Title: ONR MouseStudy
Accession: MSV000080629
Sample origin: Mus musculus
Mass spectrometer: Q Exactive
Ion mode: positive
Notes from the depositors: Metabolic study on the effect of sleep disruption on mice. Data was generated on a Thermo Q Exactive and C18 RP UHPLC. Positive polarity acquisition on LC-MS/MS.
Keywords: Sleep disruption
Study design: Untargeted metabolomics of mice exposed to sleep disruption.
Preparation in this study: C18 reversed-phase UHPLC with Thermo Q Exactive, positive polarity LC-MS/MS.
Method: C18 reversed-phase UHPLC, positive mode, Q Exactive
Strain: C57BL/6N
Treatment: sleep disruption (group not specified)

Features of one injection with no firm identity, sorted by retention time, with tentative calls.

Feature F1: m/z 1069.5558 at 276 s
145.0495	100	C6H9O4+
423.3620	99	C30H47O+
85.0285	85	C4H5O2+
127.0389	62	C6H7O3+
141.0182	37	C6H5O4+
95.0855	36	C7H11+
201.1636	34	C15H21+
109.1012	32	C8H13+
217.1951	32	C16H25+
203.1794	32	C15H23+
71.0494	28	C4H7O+
424.3653	27
177.1637	26	C13H21+
405.3513	25	C30H45+
129.0545	23	C6H9O3+
189.1636	23	C14H21+
101.0233	22	C4H5O3+
121.1011	18	C9H13+
175.1481	18	C13H19+
149.1324	18	C11H17+
135.1167	18	C10H15+
147.1168	17	C11H15+
161.1324	17	C12H17+
107.0855	16	C8H11+
163.1481	16	C12H19+
133.1011	15	C10H13+
191.1792	14	C14H23+
123.1168	13	C9H15+
215.1796	13	C16H23+
71.0130	13	C3H3O2+
81.0700	13	C6H9+
229.1951	13	C17H25+
119.0854	12	C9H11+
187.1480	12	C14H19+
205.1588	10	C14H21O+
159.1168	10	C12H15+
Which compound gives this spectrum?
[M+H]+ of C54H84O21; probably Soyasaponin bg, CC1=C(O)C(=O)CC(OC2CC(C)(C)CC3C4=CCC5C6(C)CCC(OC7OC(C(=O)O)C(O)C(O)C7OC7OC(CO)C(O)C(O)C7OC7OC(C)C(O)C(O)C7O)C(C)(CO)C6CCC5(C)C4(C)CCC23C)O1 or a near isomer.
Possible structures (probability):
- Soyasaponin bg, CC1=C(O)C(=O)CC(OC2CC(C)(C)CC3C4=CCC5C6(C)CCC(OC7OC(C(=O)O)C(O)C(O)C7OC7OC(CO)C(O)C(O)C7OC7OC(C)C(O)C(O)C7O)C(C)(CO)C6CCC5(C)C4(C)CCC23C)O1 as [M+H]+ 21%
- Primulic acid, CC1OC(OC2C(OC3CCC4(C)C(CCC5(C)C4CC=C4C6CC(C)(C)CCC6(CO)C(O)CC45C)C3(C)C)OC(C(=O)O)C(OC3OC(COC4OC(CO)C(O)C(O)C4O)C(O)C(O)C3O)C2O)C(O)C(O)C1O as [M+H-2H2O]+ 3%
- none of these 76%

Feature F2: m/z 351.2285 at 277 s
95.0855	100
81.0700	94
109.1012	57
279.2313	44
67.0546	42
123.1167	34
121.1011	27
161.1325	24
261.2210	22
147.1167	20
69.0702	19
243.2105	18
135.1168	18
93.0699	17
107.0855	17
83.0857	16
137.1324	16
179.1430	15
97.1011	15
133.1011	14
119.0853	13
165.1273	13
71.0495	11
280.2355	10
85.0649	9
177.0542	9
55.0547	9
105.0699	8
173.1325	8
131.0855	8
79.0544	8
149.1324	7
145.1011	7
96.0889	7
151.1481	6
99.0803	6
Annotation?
Small ions: 173.1325 C13H17+, 161.1325 C12H17+, 151.1481 C11H19+, 149.1324 C11H17+, 147.1167 C11H15+, 145.1011 C11H13+, 137.1324 C10H17+, 135.1168 C10H15+, 133.1011 C10H13+, 131.0855 C10H11+, 123.1167 C9H15+, 121.1011 C9H13+, 119.0853 C9H11+, 109.1012 C8H13+, 107.0855 C8H11+, 105.0699 C8H9+, 97.1011 C7H13+, 95.0855 C7H11+, 93.0699 C7H9+, 85.0649 C5H9O+, 83.0857 C6H11+, 81.0700 C6H9+, 79.0544 C6H7+, 71.0495 C4H7O+, 69.0702 C5H9+, 67.0546 C5H7+, 55.0547 C4H7+. Ranked ion formulas (unconfirmed): C19H31N2O4+ (score 0.37, explains 100%). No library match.

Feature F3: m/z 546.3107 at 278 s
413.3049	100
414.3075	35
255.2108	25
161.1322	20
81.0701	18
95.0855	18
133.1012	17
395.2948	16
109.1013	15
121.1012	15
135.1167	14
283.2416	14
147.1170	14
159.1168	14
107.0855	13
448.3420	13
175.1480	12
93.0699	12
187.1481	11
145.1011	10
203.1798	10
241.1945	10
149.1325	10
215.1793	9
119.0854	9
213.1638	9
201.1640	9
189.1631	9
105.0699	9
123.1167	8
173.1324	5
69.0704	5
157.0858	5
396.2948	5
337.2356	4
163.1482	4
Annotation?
Small ions: 173.1324 C13H17+, 161.1322 C12H17+, 159.1168 C12H15+, 149.1325 C11H17+, 147.1170 C11H15+, 145.1011 C11H13+, 135.1167 C10H15+, 133.1012 C10H13+, 123.1167 C9H15+, 121.1012 C9H13+, 119.0854 C9H11+, 109.1013 C8H13+, 107.0855 C8H11+, 105.0699 C8H9+, 95.0855 C7H11+, 93.0699 C7H9+, 81.0701 C6H9+. No formula scored well. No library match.

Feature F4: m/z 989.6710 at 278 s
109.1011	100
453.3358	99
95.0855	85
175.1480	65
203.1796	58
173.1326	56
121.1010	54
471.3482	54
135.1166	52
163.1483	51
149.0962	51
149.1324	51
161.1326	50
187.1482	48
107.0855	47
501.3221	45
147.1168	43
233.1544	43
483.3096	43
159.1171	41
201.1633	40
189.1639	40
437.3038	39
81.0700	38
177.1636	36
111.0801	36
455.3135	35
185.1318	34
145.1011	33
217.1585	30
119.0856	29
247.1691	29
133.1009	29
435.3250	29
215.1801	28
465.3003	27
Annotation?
Small ions: 173.1326 C13H17+, 163.1483 C12H19+, 161.1326 C12H17+, 159.1171 C12H15+, 149.1324 C11H17+, 149.0962 C10H13O+, 147.1168 C11H15+, 145.1011 C11H13+, 135.1166 C10H15+, 133.1009 C10H13+, 121.1010 C9H13+, 119.0856 C9H11+, 109.1011 C8H13+, 107.0855 C8H11+, 95.0855 C7H11+, 81.0700 C6H9+. No formula scored well. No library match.

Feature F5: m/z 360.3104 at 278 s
279.2313	100	C18H31O2+ (loss of C2H11NO2)
81.0701	95	C6H9+
95.0855	80	C7H11+
109.1011	79	C8H13+
67.0545	56	C5H7+
123.1169	45	C9H15+
297.2412	41	C18H33O3+ (loss of C2H9NO)
261.2215	36	C18H29O+ (loss of C2H13NO3)
121.1011	34	C9H13+
280.2347	29
243.2112	27	C18H27+ (loss of C2H15NO4)
173.1171	26	C9H17O3+ (loss of C11H25NO)
97.1011	23	C7H13+
137.1323	23	C10H17+
107.0856	22	C8H11+
83.0856	21	C6H11+
93.0700	20	C7H9+
264.0187	20
161.1330	20	C12H17+ (loss of C8H25NO4)
282.0277	19
155.1063	17	C9H15O2+
135.1167	13	C10H15+
133.1011	12	C10H13+
131.0858	12	C10H11+
145.1012	12	C11H13+
69.0702	12	C5H9+
119.0856	12	C9H11+
177.0542	10
173.1320	10	C13H17+ (loss of C7H25NO4)
85.0650	10	C5H9O+
71.0495	9	C4H7O+
235.0911	9
147.1169	9	C11H15+
343.1899	8
105.0697	8	C8H9+
99.0804	8	C6H11O+
What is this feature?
Ion C20H42NO4+, likely [M+NH4]+ of C20H38O4; structure open.

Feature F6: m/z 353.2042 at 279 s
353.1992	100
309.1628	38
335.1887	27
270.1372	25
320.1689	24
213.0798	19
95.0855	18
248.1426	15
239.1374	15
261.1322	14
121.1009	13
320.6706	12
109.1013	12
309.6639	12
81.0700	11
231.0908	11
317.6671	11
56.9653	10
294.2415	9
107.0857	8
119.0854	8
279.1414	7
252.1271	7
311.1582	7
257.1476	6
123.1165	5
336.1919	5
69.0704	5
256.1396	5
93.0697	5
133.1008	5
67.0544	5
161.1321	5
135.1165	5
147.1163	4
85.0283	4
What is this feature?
Neutral losses: C3H6 to 311.1582. Small ions: 161.1321 C12H17+, 147.1163 C11H15+, 135.1165 C10H15+, 133.1008 C10H13+, 123.1165 C9H15+, 121.1009 C9H13+, 119.0854 C9H11+, 109.1013 C8H13+, 107.0857 C8H11+, 95.0855 C7H11+, 93.0697 C7H9+, 85.0283 C4H5O2+, 81.0700 C6H9+, 69.0704 C5H9+, 67.0544 C5H7+. No formula scored well. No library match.

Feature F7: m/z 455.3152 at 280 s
140.0681	100
149.0961	27	C10H13O+
109.1012	27	C8H13+
175.1480	24	C13H19+
95.0855	24	C7H11+
107.0855	21	C8H11+
187.1480	20	C14H19+
159.1170	19	C12H15+
173.1326	18	C13H17+
119.0855	18	C9H11+
121.1011	17	C9H13+
133.1012	17	C10H13+
189.1637	16	C14H21+
147.1169	15	C11H15+
163.1482	15	C12H19+
135.1167	15	C10H15+
437.3033	15	C29H41O3+ (loss of H2O)
161.1324	14	C12H17+
81.0701	13	C6H9+
145.1012	13	C11H13+
185.1325	12	C14H17+
201.1635	11	C15H21+
165.0910	10	C10H13O2+
83.0493	10	C5H7O+
199.1477	10	C15H19+
191.1432	10	C13H19O+
149.1324	10	C11H17+
93.0699	9	C7H9+
171.1169	9	C13H15+
105.0698	9	C8H9+
123.0804	9	C8H11O+
455.3123	8	precursor
141.0717	8
409.3100	8	C28H41O2+ (loss of CH2O2)
217.1589	8	C15H21O+
55.0547	7	C4H7+
Identity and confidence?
The ion is C29H43O4+.

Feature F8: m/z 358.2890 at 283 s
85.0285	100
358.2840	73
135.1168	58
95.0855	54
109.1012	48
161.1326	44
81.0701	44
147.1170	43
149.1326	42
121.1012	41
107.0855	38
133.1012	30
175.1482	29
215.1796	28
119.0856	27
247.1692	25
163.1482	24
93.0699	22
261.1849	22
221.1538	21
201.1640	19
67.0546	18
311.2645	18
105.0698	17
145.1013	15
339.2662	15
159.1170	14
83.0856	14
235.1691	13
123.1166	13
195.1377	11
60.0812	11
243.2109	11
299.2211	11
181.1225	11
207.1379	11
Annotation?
Small ions: 149.1326 C11H17+, 147.1170 C11H15+, 145.1013 C11H13+, 135.1168 C10H15+, 133.1012 C10H13+, 123.1166 C9H15+, 121.1012 C9H13+, 119.0856 C9H11+, 109.1012 C8H13+, 107.0855 C8H11+, 105.0698 C8H9+, 95.0855 C7H11+, 93.0699 C7H9+, 85.0285 C4H5O2+, 83.0856 C6H11+, 81.0701 C6H9+, 67.0546 C5H7+, 60.0812 C3H10N+. Commonly read as 85.0285 (the acylcarnitine marker), though other structures fit. No formula scored well. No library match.

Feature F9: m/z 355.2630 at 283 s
309.2569	100	C23H33+ (loss of CH2O2)
355.2633	78	precursor
145.1011	64	C11H13+
310.2602	30
149.1325	24	C11H17+
337.2522	14	C24H33O+ (loss of H2O)
199.1479	12	C15H19+ (loss of C9H16O2)
213.1637	9	C16H21+ (loss of C8H14O2)
147.1167	9	C11H15+
95.0856	9	C7H11+
107.0855	8	C8H11+
81.0700	8	C6H9+
159.1169	8	C12H15+ (loss of C12H20O2)
109.1012	8	C8H13+
245.1532	7	C16H21O2+ (loss of C8H14)
146.1045	7
121.1012	7	C9H13+
215.1797	7	C16H23+ (loss of C8H12O2)
201.1637	7	C15H21+ (loss of C9H14O2)
85.0285	6	C4H5O2+
161.1325	6	C12H17+ (loss of C12H18O2)
133.1013	6	C10H13+
93.0699	6	C7H9+
135.1167	5	C10H15+
119.0854	5	C9H11+
163.1481	5	C12H19+ (loss of C12H16O2)
227.1790	5	C17H23+ (loss of C7H12O2)
259.1688	4	C17H23O2+ (loss of C7H12)
105.0699	4	C8H9+
227.1440	4	C16H19O+ (loss of C8H16O)
173.1323	4
185.1327	4
67.0546	4
338.2559	4
319.2420	4
83.0857	3
Annotation?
[M+H-2H2O]+ of C24H38O4, probably 12-Ketolithocholic acid, CC(CCC(=O)O)C1CCC2C3CCC4CC(O)CCC4(C)C3CC(=O)C12C. Likely class: Steroids and steroid derivatives.
Possible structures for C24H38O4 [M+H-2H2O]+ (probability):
- 12-Ketolithocholic acid, CC(CCC(=O)O)C1CCC2C3CCC4CC(O)CCC4(C)C3CC(=O)C12C 71%
- none of these 29%

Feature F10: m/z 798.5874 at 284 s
391.2843	100	C24H39O4+
373.2738	80	C24H37O3+
309.2568	63	C23H33+
355.2633	53	C24H35O2+
392.2877	24
374.2771	19
337.2521	18	C24H33O+
145.1012	14	C11H13+
310.2604	13
356.2664	11
149.1324	5	C11H17+
215.1796	5	C16H23+
319.2418	4	C24H31+
245.1537	4
338.2556	3
201.1638	3
327.2682	3
163.1481	2
147.1164	2
255.1734	2
109.1011	2
What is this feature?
[2M+NH4]+ of C24H38O4; probably 12-Ketolithocholic acid, CC(CCC(=O)O)C1CCC2C3CCC4CC(O)CCC4(C)C3CC(=O)C12C or a near isomer. Likely class: Steroids and steroid derivatives. This ion alone may not settle the call.

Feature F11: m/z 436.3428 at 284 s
165.0911	100	C10H13O2+
107.0856	81	C8H11+
109.1013	70	C8H13+
95.0854	66	C7H11+
145.1013	63	C11H13+
373.2736	58	C24H37O3+ (loss of C2H9NO)
119.0855	58	C9H11+
81.0700	55	C6H9+
173.1325	53	C13H17+
309.2563	53	C23H33+ (loss of C3H13NO4)
159.1169	53	C12H15+
121.1011	52	C9H13+
355.2617	52	C24H35O2+ (loss of C2H11NO2)
147.1170	49	C11H15+
133.1012	47	C10H13+
93.0700	46	C7H9+
215.1789	44	C16H23+
187.1484	42	C14H19+
135.1166	38	C10H15+
201.1635	36	C15H21+
199.1478	35	C15H19+
161.1330	32	C12H17+
157.1005	32	C12H13+
105.0698	32	C8H9+
131.0859	31	C10H11+
67.0546	31	C5H7+
205.1222	30	C13H17O2+
85.0285	29	C4H5O2+
171.1171	28	C13H15+
149.1325	28	C11H17+
175.1481	26	C13H19+
69.0702	26	C5H9+
60.0813	25
189.1635	25	C14H21+
374.2764	21
123.1168	20	C9H15+
What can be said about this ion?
The ion is C26H46NO4+. Likely class: Steroids and steroid derivatives. A better scan would help confirm this.

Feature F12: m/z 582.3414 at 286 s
146.0600	100	C9H8NO+
192.0654	85	C10H10NO3+
174.0550	55	C10H8NO2+
147.0635	8
193.0689	8
175.0584	5
355.2638	3
What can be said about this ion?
Tentative composition C34H48NO7+.

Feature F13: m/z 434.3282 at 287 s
119.0855	100	C9H11+
130.0652	94	C9H8N+
95.0856	79	C7H11+
107.0856	66	C8H11+
159.1171	56	C12H15+
81.0700	56	C6H9+
109.1012	54	C8H13+
151.0754	47	C9H11O2+
133.1011	45	C10H13+
147.1171	43	C11H15+
145.1012	42	C11H13+
191.1065	40	C12H15O2+
93.0701	39	C7H9+
121.1010	37	C9H13+
161.1326	37	C12H17+
201.1635	37	C15H21+
69.0702	35	C5H9+
173.1326	34	C13H17+
375.2138	29
120.0887	29
199.1476	28	C15H19+
105.0698	27	C8H9+
135.1170	26	C10H15+
397.3104	25
194.1173	25	C11H16NO2+
182.1179	24	C10H16NO2+
175.1481	24	C13H19+
434.3262	23	precursor
157.1015	20	C12H13+
213.1634	20	C16H21+
131.0857	19	C10H11+
67.0546	19	C5H7+
161.0959	19	C11H13O+
305.1848	19
149.1326	18	C11H17+
185.1318	18	C14H17+
Which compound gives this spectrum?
Tentative composition C26H44NO4+. A better scan would help confirm this.

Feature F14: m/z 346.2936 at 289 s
301.6710	100
263.1480	87
254.1423	80
313.1790	74
95.0854	66	C7H11+
81.0702	63	C6H9+
272.1525	56
109.1012	55	C8H13+
107.0854	50	C8H11+
69.0702	40	C5H9+
121.1012	38	C9H13+
165.0911	37	C10H13O2+ (loss of C9H27NO2)
93.0700	37	C7H9+
56.9654	34
313.6813	31
302.1725	30
105.0699	28	C8H9+
133.1009	27	C10H13+
135.1169	27	C10H15+
264.1543	27
245.1372	26
67.0546	25	C5H7+
159.1170	25	C12H15+ (loss of C7H25NO4)
119.0855	24	C9H11+
310.6765	24
149.1324	23	C11H17+ (loss of C8H23NO4)
173.1327	21	C13H17+ (loss of C6H23NO4)
203.1064	20
83.0858	15	C6H11+
147.1167	15	C11H15+ (loss of C8H25NO4)
232.1475	15
55.0548	14	C4H7+
97.9913	13
131.0857	13	C10H11+
145.1015	12	C11H13+
97.0652	12	C6H9O+
Identity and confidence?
Ion C19H40NO4+, likely [M+NH4]+ of C19H36O4; structure open. A better scan would help confirm this.

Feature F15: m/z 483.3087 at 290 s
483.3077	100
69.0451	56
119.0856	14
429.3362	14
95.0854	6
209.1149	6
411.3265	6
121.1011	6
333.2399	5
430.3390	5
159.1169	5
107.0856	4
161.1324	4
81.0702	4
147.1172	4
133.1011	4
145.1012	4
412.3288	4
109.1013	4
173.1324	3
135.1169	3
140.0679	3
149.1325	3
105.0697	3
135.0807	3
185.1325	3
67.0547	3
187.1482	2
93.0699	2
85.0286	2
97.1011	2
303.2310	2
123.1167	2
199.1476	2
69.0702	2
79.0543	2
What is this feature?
Ion C28H44NaO5+, likely [M+Na]+ of C28H44O5; structure open.
